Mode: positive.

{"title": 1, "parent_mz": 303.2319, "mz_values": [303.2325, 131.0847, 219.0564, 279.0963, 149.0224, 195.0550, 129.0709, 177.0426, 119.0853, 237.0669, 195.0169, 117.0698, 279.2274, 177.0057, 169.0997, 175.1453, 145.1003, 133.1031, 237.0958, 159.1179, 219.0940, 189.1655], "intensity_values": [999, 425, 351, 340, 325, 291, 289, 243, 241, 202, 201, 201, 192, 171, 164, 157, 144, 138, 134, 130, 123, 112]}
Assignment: Fragments with one fitting formula: 159.1179 C12H15+, 129.0709 C10H9+, 119.0853 C9H11+, 117.0698 C9H9+. Formula: undetermined. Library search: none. It comes off at 9.2 min.

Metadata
Sample origin: Homo sapiens
Material: plasma
Dataset: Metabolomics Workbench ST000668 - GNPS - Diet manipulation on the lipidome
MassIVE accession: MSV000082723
